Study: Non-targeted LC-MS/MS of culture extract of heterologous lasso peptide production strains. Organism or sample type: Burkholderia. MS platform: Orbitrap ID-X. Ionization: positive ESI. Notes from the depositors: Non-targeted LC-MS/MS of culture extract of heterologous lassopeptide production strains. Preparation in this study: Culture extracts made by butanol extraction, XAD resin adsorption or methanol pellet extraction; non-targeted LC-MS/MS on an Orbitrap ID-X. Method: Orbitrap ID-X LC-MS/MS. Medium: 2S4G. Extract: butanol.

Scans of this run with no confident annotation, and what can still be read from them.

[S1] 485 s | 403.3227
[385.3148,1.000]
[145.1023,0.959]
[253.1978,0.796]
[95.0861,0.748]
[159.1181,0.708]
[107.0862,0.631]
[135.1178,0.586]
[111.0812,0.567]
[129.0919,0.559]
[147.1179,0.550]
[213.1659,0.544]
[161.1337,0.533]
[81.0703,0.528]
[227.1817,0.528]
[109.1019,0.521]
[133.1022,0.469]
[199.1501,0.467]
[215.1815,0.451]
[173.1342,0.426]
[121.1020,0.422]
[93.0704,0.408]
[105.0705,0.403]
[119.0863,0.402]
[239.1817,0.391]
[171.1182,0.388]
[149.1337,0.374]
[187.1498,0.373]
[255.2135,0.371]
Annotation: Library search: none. Formula: undetermined. Small ions: 107.0862 C8H11+, 105.0705 C8H9+, 95.0861 C7H11+, 93.0704 C7H9+, 81.0703 C6H9+.

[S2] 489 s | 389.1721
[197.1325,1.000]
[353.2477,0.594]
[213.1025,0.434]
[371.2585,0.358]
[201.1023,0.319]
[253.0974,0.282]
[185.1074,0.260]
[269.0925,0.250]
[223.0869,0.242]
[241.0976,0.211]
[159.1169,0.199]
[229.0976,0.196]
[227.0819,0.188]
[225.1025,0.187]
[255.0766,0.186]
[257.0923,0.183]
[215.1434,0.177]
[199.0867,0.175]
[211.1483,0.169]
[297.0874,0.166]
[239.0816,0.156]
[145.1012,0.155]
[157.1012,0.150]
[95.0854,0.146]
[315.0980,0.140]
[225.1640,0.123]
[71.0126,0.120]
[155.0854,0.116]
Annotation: Reads as calcium adduct ion (CaC14H29N4O6+). Estimated probability 0.51.

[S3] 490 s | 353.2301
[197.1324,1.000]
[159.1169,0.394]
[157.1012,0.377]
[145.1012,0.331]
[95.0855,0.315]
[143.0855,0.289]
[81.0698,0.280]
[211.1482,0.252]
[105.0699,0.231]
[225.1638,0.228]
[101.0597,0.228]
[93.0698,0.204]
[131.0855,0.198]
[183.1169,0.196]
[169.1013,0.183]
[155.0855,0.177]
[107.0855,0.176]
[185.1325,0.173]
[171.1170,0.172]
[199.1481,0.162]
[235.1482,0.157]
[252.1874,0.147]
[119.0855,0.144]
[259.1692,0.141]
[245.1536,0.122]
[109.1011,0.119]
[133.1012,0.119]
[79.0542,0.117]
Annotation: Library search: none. Ranked ion formulas (unconfirmed): C18H34NaO5+, score 0.14. Small ions: 171.1170 C13H15+, 169.1013 C13H13+, 159.1169 C12H15+, 157.1012 C12H13+, 155.0855 C12H11+, 145.1012 C11H13+, 143.0855 C11H11+, 133.1012 C10H13+, 131.0855 C10H11+, 119.0855 C9H11+, 109.1011 C8H13+, 107.0855 C8H11+, 105.0699 C8H9+, 101.0597 C5H9O2+, 95.0855 C7H11+, 93.0698 C7H9+, 81.0698 C6H9+, 79.0542 C6H7+.

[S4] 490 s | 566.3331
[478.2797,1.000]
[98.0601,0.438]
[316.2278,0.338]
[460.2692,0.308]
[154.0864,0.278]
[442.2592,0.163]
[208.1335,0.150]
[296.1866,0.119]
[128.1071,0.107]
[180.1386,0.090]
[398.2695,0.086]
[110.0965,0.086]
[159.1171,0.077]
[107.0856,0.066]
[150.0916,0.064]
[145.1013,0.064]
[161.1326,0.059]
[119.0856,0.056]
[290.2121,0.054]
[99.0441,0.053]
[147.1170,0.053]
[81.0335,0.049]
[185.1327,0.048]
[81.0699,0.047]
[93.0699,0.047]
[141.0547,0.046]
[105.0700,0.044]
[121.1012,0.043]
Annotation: Ion C30H48NO9+, likely [M+H]+ of C30H47NO9; structure open. Estimated probability 0.74.
Assigned peaks: 81.0335 C5H5O+ | 81.0699 C6H9+ | 93.0699 C7H9+ | 98.0601 C5H8NO+ | 99.0441 C5H7O2+ | 105.0700 C8H9+ | 107.0856 C8H11+ | 110.0965 C7H12N+ | 119.0856 C9H11+ | 121.1012 C9H13+ | 128.1071 C7H14NO+ | 141.0547 C7H9O3+ | 145.1013 C11H13+ | 147.1170 C11H15+ | 150.0916 C9H12NO+ | 154.0864 C8H12NO2+ | 159.1171 C12H15+ | 161.1326 C12H17+ | 180.1386 C11H18NO+ | 185.1327 C14H17+ | 208.1335 C12H18NO2+ | 290.2121 C18H28NO2+ | 296.1866 C16H26NO4+ | 316.2278 C20H30NO2+ | 398.2695 C25H36NO3+ | 460.2692 C26H38NO6+ | 478.2797 C26H40NO7+ (loss of C4H8O2)

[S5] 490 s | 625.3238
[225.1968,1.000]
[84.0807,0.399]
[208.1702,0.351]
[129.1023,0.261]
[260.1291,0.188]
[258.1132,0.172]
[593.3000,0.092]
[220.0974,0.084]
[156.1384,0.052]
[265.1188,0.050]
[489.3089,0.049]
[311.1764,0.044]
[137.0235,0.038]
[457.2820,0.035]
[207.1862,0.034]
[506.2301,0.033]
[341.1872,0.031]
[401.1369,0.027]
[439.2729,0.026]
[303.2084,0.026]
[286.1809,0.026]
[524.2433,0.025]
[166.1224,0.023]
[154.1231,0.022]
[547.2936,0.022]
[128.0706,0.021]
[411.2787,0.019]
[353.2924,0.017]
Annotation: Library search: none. Formula: undetermined. Small ions: 156.1384 C9H18NO+, 129.1023 C6H13N2O+, 84.0807 C5H10N+.

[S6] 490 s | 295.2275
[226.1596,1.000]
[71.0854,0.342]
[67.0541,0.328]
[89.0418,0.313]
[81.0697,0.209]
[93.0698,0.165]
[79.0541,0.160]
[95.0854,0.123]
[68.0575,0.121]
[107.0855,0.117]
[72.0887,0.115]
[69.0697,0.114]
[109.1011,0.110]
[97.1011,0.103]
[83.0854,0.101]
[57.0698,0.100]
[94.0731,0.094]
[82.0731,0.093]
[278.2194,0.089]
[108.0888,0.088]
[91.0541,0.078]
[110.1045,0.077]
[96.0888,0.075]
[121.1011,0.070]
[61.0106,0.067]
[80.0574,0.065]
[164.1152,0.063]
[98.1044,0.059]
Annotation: Composition C18H31O3+; not identified further. Estimated probability 0.99.
Assigned peaks: 57.0698 C4H9+ | 67.0541 C5H7+ | 69.0697 C5H9+ | 71.0854 C5H11+ | 79.0541 C6H7+ | 81.0697 C6H9+ | 83.0854 C6H11+ | 91.0541 C7H7+ | 93.0698 C7H9+ | 95.0854 C7H11+ | 97.1011 C7H13+ | 107.0855 C8H11+ | 109.1011 C8H13+ | 121.1011 C9H13+

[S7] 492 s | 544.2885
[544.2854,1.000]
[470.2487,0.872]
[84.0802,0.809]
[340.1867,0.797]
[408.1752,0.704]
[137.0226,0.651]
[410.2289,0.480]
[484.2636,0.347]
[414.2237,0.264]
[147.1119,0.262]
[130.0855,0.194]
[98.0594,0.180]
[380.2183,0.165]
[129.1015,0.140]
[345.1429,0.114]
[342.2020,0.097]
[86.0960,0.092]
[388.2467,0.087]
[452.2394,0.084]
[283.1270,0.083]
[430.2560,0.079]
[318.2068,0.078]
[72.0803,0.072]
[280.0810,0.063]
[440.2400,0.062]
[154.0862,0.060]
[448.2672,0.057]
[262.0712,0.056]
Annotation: Ion C28H43NNaO8+, likely [M+Na]+ of C28H43NO8; structure open. Estimated probability 0.81.
Structure candidates for C28H43NO8 [M+Na]+, most likely first: 21% CC(=O)OC(C)C=CC(=O)NC1CC(C)C(CC=C(C)C=CC2OC(C)(CO)CC3(CO3)C2O)OC1C | 17% COC1(C)CC2(CO2)C(O)C(C=CC(C)=CCC2OC(C)C(NC(=O)C=CC(C)OC(C)=O)CC2C)O1 | 11% CC(=O)OC(C)C=CC(=O)NC1CC(C)C(CC=C(C)C=CC2OC(C)(C)C(O)C3(CO3)C2O)OC1C | 8% CC(=O)OC(C)C=CC(=O)NC1CC(C)C(CC=C(C)C=CC2OC(CCO)CC3(CO3)C2O)OC1C | 5% Spliceostatin L, CCC(=O)OC(C)C=CC(=O)NC1CC(C)C(C(O)C=C(C)C=CC2CC3(CO3)CC(C)(O)O2)OC1C | 38% other
Assigned peaks: 72.0803 C4H10N+ | 84.0802 C5H10N+ | 86.0960 C5H12N+ | 98.0594 C5H8NO+ | 130.0855 C6H12NO2+ | 137.0226 C7H5O3+ | 154.0862 C8H12NO2+ | 262.0712 C13H12NO5+ | 280.0810 C13H14NO6+ | 318.2068 C19H28NO3+ | 345.1429 C15H23NO8+• | 380.2183 C22H31NNaO3+ | 388.2467 C21H35NNaO4+ | 408.1752 C19H29NaO8+• | 410.2289 C23H33NNaO4+ | 414.2237 C22H33NNaO5+ | 430.2560 C23H37NNaO5+ | 440.2400 C24H35NNaO5+ | 448.2672 C23H39NNaO6+ (loss of C5H4O2) | 452.2394 C25H35NNaO5+ (loss of C3H8O3) | 544.2854 C28H43NNaO8+ precursor

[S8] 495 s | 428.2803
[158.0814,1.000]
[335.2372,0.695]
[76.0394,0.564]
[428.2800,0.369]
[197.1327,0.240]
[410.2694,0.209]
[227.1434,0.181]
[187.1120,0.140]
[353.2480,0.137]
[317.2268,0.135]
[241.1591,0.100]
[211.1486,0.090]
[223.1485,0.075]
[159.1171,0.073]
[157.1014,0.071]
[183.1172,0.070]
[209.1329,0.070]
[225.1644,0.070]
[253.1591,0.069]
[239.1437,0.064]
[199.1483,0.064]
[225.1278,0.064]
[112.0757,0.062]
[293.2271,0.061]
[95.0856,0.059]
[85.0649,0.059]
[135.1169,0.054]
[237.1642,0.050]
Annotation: [M+H-2H2O]+ of C26H41NO6; a weak lead is 7-oxo-glycodeoxycholate, CC(CCC(=O)NCC(=O)O)C1CCC2C3C(=O)CC4CC(O)CCC4(C)C3CC(O)C12C or something close to it. Estimated probability 0.51.
Structure candidates for C26H41NO6 [M+H-2H2O]+, most likely first: 27% 7-oxo-glycodeoxycholate, CC(CCC(=O)NCC(=O)O)C1CCC2C3C(=O)CC4CC(O)CCC4(C)C3CC(O)C12C | 73% other
Assigned peaks: 76.0394 C2H6NO2+ | 85.0649 C5H9O+ | 95.0856 C7H11+ | 112.0757 C6H10NO+ | 135.1169 C10H15+ | 157.1014 C12H13+ | 158.0814 C7H12NO3+ | 159.1171 C12H15+ | 183.1172 C14H15+ | 187.1120 C13H15O+ | 197.1327 C15H17+ | 199.1483 C15H19+ | 209.1329 C16H17+ | 211.1486 C16H19+ | 223.1485 C17H19+ | 225.1278 C16H17O+ | 225.1644 C17H21+ | 227.1434 C16H19O+ | 237.1642 C18H21+ | 239.1437 C17H19O+ | 241.1591 C17H21O+ | 253.1591 C18H21O+ | 293.2271 C22H29+ | 317.2268 C24H29+ | 335.2372 C24H31O+ (loss of C2H7NO3) | 353.2480 C24H33O2+ (loss of C2H5NO2) | 410.2694 C26H36NO3+ (loss of H2O) | 428.2800 C26H38NO4+ precursor

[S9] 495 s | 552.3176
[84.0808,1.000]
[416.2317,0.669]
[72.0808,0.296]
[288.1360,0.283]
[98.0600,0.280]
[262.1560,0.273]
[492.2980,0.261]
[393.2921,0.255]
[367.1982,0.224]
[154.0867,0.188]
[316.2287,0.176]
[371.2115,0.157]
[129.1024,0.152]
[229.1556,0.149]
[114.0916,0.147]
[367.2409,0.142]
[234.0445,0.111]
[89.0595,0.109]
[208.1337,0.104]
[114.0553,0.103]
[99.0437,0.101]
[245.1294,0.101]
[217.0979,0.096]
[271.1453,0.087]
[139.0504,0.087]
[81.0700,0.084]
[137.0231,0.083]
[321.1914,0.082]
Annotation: Ion C29H46NO9+, likely [M+H]+ of C29H45NO9; structure open. This scan alone may not settle the call. Estimated probability 0.80.
Assigned peaks: 72.0808 C4H10N+ | 81.0700 C6H9+ | 84.0808 C5H10N+ | 89.0595 C4H9O2+ | 98.0600 C5H8NO+ | 99.0437 C5H7O2+ | 114.0553 C5H8NO2+ | 114.0916 C6H12NO+ | 137.0231 C7H5O3+ | 154.0867 C8H12NO2+ | 208.1337 C12H18NO2+ | 262.1560 C16H22O3+• | 288.1360 C17H20O4+• | 321.1914 C15H29O7+ | 367.1982 C19H29NO6+•

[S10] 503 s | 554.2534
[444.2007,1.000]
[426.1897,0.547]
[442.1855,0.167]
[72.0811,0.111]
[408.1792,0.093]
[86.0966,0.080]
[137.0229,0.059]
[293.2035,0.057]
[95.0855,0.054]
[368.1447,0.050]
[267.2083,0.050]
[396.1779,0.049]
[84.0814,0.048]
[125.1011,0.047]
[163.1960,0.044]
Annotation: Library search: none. Formula: undetermined. Small ions: 95.0855 C7H11+, 86.0966 C5H12N+, 72.0811 C4H10N+.

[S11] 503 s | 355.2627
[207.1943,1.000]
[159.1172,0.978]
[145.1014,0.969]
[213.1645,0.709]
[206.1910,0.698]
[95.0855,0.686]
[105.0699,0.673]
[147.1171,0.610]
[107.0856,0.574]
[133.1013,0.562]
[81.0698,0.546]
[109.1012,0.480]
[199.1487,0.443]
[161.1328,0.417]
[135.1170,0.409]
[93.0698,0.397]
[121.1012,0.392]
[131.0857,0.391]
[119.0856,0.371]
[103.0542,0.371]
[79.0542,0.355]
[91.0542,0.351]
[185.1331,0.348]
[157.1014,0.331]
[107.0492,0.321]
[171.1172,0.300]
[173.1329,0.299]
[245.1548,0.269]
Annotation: Ion C24H35O2+, likely [M+H-2H2O]+ of C24H38O4; structure open. Estimated probability 0.96.
Structure candidates for C24H38O4 [M+H-2H2O]+, most likely first: 30% Apocholic acid, CC(CCC(=O)O)C1CCC2=C3CCC4CC(O)CCC4(C)C3CC(O)C21C | 8% 7alpha,12alpha-Dihydroxy-5beta-chol-2-en-24-oic Acid, CC(CCC(=O)O)C1CCC2C3C(O)CC4CC=CCC4(C)C3CC(O)C12C | 5% CC(CCC(=O)O)C1C2CCC3C4C(O)CC5CC(O)CCC5(C)C4CCC321 | 57% other
Assigned peaks: 79.0542 C6H7+ | 81.0698 C6H9+ | 91.0542 C7H7+ | 93.0698 C7H9+ | 95.0855 C7H11+ | 103.0542 C8H7+ | 105.0699 C8H9+ | 107.0492 C7H7O+ | 107.0856 C8H11+ | 109.1012 C8H13+ | 119.0856 C9H11+ | 121.1012 C9H13+ | 131.0857 C10H11+ | 133.1013 C10H13+ | 135.1170 C10H15+ | 145.1014 C11H13+ | 147.1171 C11H15+ | 157.1014 C12H13+ | 159.1172 C12H15+ | 161.1328 C12H17+ | 171.1172 C13H15+ | 173.1329 C13H17+ | 185.1331 C14H17+ | 199.1487 C15H19+ | 213.1645 C16H21+

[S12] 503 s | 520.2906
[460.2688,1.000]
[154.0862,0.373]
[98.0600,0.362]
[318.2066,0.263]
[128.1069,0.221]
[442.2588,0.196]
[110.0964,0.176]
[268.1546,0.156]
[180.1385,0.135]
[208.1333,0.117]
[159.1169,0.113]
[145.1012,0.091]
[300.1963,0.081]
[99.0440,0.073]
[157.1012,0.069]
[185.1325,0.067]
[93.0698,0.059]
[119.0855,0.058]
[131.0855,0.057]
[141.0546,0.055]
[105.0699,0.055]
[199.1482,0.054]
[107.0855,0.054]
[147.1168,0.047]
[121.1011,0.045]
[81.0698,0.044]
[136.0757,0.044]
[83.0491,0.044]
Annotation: [M+H]+ of C28H41NO8; a weak lead is CC(=O)OC(C)C=CC(=O)NC1CC(C)C(CC=C(C)C=CC2OC(CC=O)CC3(CO3)C2O)OC1C or something close to it. Estimated probability 0.51.
Structure candidates, most likely first: 20% Thailanstatin D, CC(=O)OC(C)C=CC(=O)NC1CC(C)C(CC=C(C)C=CC2CC3(CO3)CC(CC(=O)O)O2)OC1C as [M+H]+ | 4% CC(=O)OC(C)C=CC(=O)NC1CC(C)C(CC=C(C)C=CC2OC(CC(=O)O)CC(CO)C2O)OC1C as [M+H-H2O]+ | 4% CC(=O)OC(C)C=CC(=O)NC1CC(C)C(CC=C(C)C=CC2OC(CC=O)CC3(CO3)C2O)OC1C as [M+H]+ | 72% other
Assigned peaks: 81.0698 C6H9+ | 83.0491 C5H7O+ | 93.0698 C7H9+ | 98.0600 C5H8NO+ | 99.0440 C5H7O2+ | 105.0699 C8H9+ | 107.0855 C8H11+ | 110.0964 C7H12N+ | 119.0855 C9H11+ | 121.1011 C9H13+ | 128.1069 C7H14NO+ | 131.0855 C10H11+ | 136.0757 C8H10NO+ | 141.0546 C7H9O3+ | 145.1012 C11H13+ | 147.1168 C11H15+ | 154.0862 C8H12NO2+ | 157.1012 C12H13+ | 159.1169 C12H15+ | 180.1385 C11H18NO+ | 185.1325 C14H17+ | 199.1482 C15H19+ | 208.1333 C12H18NO2+ | 268.1546 C14H22NO4+ | 300.1963 C19H26NO2+ | 318.2066 C19H28NO3+ | 442.2588 C26H36NO5+ (loss of C2H6O3) | 460.2688 C26H38NO6+ (loss of C2H4O2)

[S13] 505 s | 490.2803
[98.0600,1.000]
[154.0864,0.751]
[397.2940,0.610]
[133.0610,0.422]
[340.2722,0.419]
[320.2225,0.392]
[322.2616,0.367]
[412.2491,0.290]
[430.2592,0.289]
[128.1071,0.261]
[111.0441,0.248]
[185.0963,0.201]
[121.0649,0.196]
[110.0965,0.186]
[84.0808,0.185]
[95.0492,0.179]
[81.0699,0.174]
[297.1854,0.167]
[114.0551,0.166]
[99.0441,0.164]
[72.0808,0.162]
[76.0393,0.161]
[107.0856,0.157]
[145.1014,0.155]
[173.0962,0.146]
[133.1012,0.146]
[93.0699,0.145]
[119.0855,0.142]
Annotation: Ion C27H40NO7+, likely [M+H]+ of C27H39NO7; structure open. Estimated probability 0.75.
Structure candidates, most likely first: 18% CC(=O)OC(C)C=CC(=O)NC1CC(C)C(CC=C(C)C=CC2OC(C)(O)CC3(CO3)C2O)OC1C as [M+H-H2O]+ | 3% CC(=O)OC(C)C=CC(=O)NC1CC(C)C(CC=C(C)C=CC2OC(C)=CC3(CO3)C2O)OC1C as [M+H]+ (in silico) | 79% other
Assigned peaks: 72.0808 C4H10N+ | 76.0393 C2H6NO2+ | 81.0699 C6H9+ | 84.0808 C5H10N+ | 93.0699 C7H9+ | 95.0492 C6H7O+ | 98.0600 C5H8NO+ | 99.0441 C5H7O2+ | 107.0856 C8H11+ | 110.0965 C7H12N+ | 111.0441 C6H7O2+ | 114.0551 C5H8NO2+ | 119.0855 C9H11+ | 121.0649 C8H9O+ | 128.1071 C7H14NO+ | 133.1012 C10H13+ | 145.1014 C11H13+ | 154.0864 C8H12NO2+ | 173.0962 C12H13O+ | 185.0963 C13H13O+ | 297.1854 C20H25O2+ | 320.2225 C19H30NO3+ | 412.2491 C25H34NO4+ (loss of C2H6O3) | 430.2592 C25H36NO5+ (loss of C2H4O2)

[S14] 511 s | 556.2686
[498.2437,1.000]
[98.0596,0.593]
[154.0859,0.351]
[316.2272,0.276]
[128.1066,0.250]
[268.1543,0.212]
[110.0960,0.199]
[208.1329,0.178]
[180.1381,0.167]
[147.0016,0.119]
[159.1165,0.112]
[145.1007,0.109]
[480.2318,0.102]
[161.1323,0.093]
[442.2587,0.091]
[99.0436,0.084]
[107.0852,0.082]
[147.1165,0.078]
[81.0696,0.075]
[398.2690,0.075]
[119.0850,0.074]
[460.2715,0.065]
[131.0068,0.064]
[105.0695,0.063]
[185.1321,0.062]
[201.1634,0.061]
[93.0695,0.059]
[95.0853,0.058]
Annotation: Best ion formula, uncertain: C28H43ClNO8+. Estimated probability 0.58.
Structure candidates for C28H42ClNO8 [M+H]+, most likely first: 33% Spliceostatin F, CC(=O)OC(C)C=CC(=O)NC1CC(C)C(CC=C(C)C=CC2CC(O)(CCl)CC(CC(=O)O)O2)OC1C | 67% other
Assigned peaks: 81.0696 C6H9+ | 93.0695 C7H9+ | 95.0853 C7H11+ | 98.0596 C5H8NO+ | 99.0436 C5H7O2+ | 105.0695 C8H9+ | 107.0852 C8H11+ | 110.0960 C7H12N+ | 119.0850 C9H11+ | 128.1066 C7H14NO+ | 145.1007 C11H13+ | 147.1165 C11H15+ | 154.0859 C8H12NO2+ | 159.1165 C12H15+ | 161.1323 C12H17+ | 180.1381 C11H18NO+ | 185.1321 C14H17+ | 201.1634 C15H21+ | 208.1329 C12H18NO2+ | 268.1543 C14H22NO4+ | 316.2272 C20H30NO2+ | 398.2690 C25H36NO3+ | 442.2587 C26H36NO5+

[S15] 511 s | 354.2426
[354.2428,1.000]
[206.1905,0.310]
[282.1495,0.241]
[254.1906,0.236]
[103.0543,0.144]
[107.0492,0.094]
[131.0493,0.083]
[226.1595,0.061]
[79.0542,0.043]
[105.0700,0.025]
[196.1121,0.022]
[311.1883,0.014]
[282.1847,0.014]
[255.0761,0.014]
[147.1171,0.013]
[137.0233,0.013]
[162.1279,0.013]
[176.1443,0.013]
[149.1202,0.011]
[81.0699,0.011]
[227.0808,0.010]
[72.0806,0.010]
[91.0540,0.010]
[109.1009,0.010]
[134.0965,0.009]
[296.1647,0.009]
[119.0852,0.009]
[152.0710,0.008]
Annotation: Best ion formula, uncertain: C23H32NO2+. This scan alone may not settle the call. Estimated probability 0.88.
Assigned peaks: 79.0542 C6H7+ | 103.0543 C8H7+ | 105.0700 C8H9+ | 107.0492 C7H7O+ | 131.0493 C9H7O+ | 147.1171 C11H15+ | 162.1279 C11H16N+ | 176.1443 C12H18N+ | 196.1121 C14H14N+ | 206.1905 C14H24N+ | 226.1595 C16H20N+ | 254.1906 C18H24N+ | 282.1495 C18H20NO2+ (loss of C5H12) | 282.1847 C19H24NO+ (loss of C4H8O) | 354.2428 C23H32NO2+ precursor

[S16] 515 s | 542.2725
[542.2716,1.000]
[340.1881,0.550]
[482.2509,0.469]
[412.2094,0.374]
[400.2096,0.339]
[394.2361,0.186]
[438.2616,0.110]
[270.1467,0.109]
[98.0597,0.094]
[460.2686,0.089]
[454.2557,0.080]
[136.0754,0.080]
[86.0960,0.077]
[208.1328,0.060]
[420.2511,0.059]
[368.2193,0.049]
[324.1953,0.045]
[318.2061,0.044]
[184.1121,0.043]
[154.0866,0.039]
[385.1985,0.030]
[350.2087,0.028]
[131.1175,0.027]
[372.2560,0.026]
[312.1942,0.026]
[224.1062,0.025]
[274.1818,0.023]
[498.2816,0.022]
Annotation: [M+Na]+ of C28H41NO8; a weak lead is Thailanstatin D, CC(=O)OC(C)C=CC(=O)NC1CC(C)C(CC=C(C)C=CC2CC3(CO3)CC(CC(=O)O)O2)OC1C or something close to it. Estimated probability 0.50.
Structure candidates for C28H41NO8 [M+Na]+, most likely first: 28% Thailanstatin D, CC(=O)OC(C)C=CC(=O)NC1CC(C)C(CC=C(C)C=CC2CC3(CO3)CC(CC(=O)O)O2)OC1C | 7% Spliceostatin D, C=C1CC(CC(=O)O)OC(C=CC(C)=CCC2OC(C)C(NC(=O)C=CC(C)OC(C)=O)CC2C)C1O | 5% C=C1OC12CC(C)(O)OC(C=CC(C)=CCC1OC(C)C(NC(=O)C=CC(C)OC(C)=O)CC1C)C2O | 60% other
Assigned peaks: 86.0960 C5H12N+ | 98.0597 C5H8NO+ | 136.0754 C8H10NO+ | 154.0866 C8H12NO2+ | 184.1121 C13H14N+ | 208.1328 C12H18NO2+ | 224.1062 C15H14NO+ | 270.1467 C15H21NNaO2+ | 312.1942 C18H27NNaO2+ | 318.2061 C19H28NO3+ | 324.1953 C21H26NO2+ | 340.1881 C19H27NNaO3+ | 350.2087 C21H29NNaO2+ | 368.2193 C21H31NNaO3+ | 385.1985 C21H30NaO5+ | 394.2361 C23H33NNaO3+ | 400.2096 C21H31NNaO5+ | 412.2094 C22H31NNaO5+ | 420.2511 C25H35NNaO3+ | 438.2616 C25H37NNaO4+ | 454.2557 C25H37NNaO5+ (loss of C3H4O3) | 482.2509 C26H37NNaO6+ (loss of C2H4O2) | 498.2816 C27H41NNaO6+ (loss of CO2) | 542.2716 C28H41NNaO8+ precursor

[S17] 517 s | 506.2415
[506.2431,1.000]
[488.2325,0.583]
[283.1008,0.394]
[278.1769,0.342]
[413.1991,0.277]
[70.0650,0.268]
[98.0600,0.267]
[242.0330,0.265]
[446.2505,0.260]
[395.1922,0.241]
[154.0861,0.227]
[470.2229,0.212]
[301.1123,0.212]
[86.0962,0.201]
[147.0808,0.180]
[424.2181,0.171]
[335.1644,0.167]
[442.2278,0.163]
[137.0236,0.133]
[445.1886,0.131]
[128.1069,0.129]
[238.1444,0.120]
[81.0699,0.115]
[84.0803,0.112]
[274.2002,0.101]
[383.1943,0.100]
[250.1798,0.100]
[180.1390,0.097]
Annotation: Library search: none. Formula: undetermined. Small ions: 154.0861 C8H12NO2+, 128.1069 C7H14NO+, 98.0600 C5H8NO+, 86.0962 C5H12N+, 84.0803 C5H10N+, 81.0699 C6H9+, 70.0650 C4H8N+.

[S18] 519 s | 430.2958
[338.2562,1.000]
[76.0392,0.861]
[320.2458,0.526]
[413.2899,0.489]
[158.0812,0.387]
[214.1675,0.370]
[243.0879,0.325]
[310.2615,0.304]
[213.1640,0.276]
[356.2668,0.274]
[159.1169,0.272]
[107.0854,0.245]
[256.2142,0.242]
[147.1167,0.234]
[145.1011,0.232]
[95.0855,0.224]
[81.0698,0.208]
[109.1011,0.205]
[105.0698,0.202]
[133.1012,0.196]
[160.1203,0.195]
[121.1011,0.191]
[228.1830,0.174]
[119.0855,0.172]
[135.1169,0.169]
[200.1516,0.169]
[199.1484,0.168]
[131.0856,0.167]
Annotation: Best ion formula, uncertain: C26H40NO4+.

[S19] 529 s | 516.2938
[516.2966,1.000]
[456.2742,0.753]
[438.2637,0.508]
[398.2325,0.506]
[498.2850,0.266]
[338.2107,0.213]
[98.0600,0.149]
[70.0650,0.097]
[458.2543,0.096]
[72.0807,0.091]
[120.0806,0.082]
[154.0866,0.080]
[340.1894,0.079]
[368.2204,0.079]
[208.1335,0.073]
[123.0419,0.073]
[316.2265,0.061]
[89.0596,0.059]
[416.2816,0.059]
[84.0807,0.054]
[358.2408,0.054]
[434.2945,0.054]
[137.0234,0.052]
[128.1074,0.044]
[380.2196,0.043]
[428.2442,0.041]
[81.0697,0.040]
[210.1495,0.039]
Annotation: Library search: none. Formula: undetermined. Small ions: 154.0866 C8H12NO2+, 128.1074 C7H14NO+, 120.0806 C8H10N+, 98.0600 C5H8NO+, 89.0596 C4H9O2+, 84.0807 C5H10N+, 81.0697 C6H9+, 72.0807 C4H10N+, 70.0650 C4H8N+.
